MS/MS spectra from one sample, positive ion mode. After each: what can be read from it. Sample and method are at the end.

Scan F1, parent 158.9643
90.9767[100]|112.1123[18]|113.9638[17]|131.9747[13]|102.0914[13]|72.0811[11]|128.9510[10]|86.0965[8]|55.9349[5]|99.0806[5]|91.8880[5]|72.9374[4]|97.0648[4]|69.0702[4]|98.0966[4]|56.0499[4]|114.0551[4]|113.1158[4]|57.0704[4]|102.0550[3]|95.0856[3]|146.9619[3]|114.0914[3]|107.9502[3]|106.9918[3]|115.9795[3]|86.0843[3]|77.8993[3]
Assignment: Reads as inorganic or metal-containing ion. This scan alone may not settle the call. Retention time: 5.8 min.

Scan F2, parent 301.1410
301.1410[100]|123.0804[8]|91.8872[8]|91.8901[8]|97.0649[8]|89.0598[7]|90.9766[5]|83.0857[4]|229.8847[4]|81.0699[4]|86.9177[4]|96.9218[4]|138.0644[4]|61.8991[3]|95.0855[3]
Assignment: Ion C16H22NaO4+, likely [M+Na]+ of C16H22O4; structure open. This scan alone may not settle the call. Retention time: 5.8 min.
Structure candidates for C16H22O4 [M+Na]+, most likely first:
  Dibutyl phthalate, CCCCOC(=O)c1ccccc1C(=O)OCCCC 24%
  not listed 76%

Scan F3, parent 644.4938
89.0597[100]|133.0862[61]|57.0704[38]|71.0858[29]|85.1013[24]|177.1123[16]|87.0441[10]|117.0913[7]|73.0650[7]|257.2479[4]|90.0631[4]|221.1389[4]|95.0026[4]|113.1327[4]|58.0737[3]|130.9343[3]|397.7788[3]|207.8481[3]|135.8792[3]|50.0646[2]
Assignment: Assigned ions: 133.0862 C6H13O3+, 89.0597 C4H9O2+. Tentatively CCCCCCCCCCCCOCCOCCOCCOCCOCCOCCOCCOCCOCCOCCO or a related isomer (C32H66O11, [M+NH4]+). Class: Organooxygen compounds. Retention time: 5.8 min.
Structure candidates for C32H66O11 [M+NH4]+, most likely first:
  CCCCCCCCCCCCOCCOCCOCCOCCOCCOCCOCCOCCOCCOCCO 53%
  not listed 47%

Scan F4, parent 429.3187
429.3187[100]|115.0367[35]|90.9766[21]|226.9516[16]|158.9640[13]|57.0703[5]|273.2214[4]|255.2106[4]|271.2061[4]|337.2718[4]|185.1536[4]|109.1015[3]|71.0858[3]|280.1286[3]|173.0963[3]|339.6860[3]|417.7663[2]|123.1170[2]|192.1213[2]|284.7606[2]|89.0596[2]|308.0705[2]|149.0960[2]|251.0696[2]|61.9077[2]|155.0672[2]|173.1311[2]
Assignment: Best ion formula, uncertain: C22H46NaO6+. This scan alone may not settle the call. Retention time: 5.8 min.

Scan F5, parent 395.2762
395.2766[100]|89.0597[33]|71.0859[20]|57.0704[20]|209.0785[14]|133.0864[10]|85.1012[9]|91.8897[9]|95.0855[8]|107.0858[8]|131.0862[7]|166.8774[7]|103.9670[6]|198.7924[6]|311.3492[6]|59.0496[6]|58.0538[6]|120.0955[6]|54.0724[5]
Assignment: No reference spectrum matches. No confident formula. Low-mass fragments fit 133.0864 C6H13O3+, 89.0597 C4H9O2+, 85.1012 C6H13+, 71.0859 C5H11+, 57.0704 C4H9+. Often a marker: 133.0864 (polyethylene glycol unit), 89.0597 (polyethylene glycol unit); isomers are possible. Retention time: 5.8 min.

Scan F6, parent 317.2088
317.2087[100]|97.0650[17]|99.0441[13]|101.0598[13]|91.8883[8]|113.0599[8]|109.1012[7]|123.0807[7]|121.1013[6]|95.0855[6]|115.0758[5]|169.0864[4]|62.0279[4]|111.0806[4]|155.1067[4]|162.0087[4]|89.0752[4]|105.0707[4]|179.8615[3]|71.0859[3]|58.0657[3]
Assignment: Ion C18H30NaO3+, likely [M+Na]+ of C18H30O3; structure open. This scan alone may not settle the call. Retention time: 5.7 min.
Structure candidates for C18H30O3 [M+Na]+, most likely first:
  8-(5-hexylfuran-2-yl)octanoic acid, CCCCCCc1ccc(CCCCCCCC(=O)O)o1 18%
  10-(5-butylfuran-2-yl)decanoic acid, CCCCc1ccc(CCCCCCCCCC(=O)O)o1 4%
  5-pentyl-2-furannonanoic acid, CCCCCc1ccc(CCCCCCCCC(=O)O)o1 3%
  not listed 75%

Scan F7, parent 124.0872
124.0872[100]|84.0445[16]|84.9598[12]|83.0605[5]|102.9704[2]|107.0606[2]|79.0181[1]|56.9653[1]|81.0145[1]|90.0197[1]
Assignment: Best ion formula, uncertain: C6H10N3+. This spectrum alone may not be enough to confirm it. Retention time: 5.7 min.

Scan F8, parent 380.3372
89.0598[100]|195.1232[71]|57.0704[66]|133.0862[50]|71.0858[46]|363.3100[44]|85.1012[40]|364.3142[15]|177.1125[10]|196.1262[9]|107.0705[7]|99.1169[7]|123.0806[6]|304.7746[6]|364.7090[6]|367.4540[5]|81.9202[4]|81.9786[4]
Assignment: [M+NH4]+ of C20H42O5; probably 3,6,9,12-Tetraoxatetracosan-1-ol, CCCCCCCCCCCCOCCOCCOCCOCCO or a near isomer. Retention time: 5.7 min.
Structure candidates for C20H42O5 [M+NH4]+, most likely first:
  3,6,9,12-Tetraoxatetracosan-1-ol, CCCCCCCCCCCCOCCOCCOCCOCCO 78%
  2-[2-[2-[2-(5-methylundecoxy)ethoxy]ethoxy]ethoxy]ethanol, CCCCCCC(C)CCCCOCCOCCOCCOCCO 5%
  not listed 17%

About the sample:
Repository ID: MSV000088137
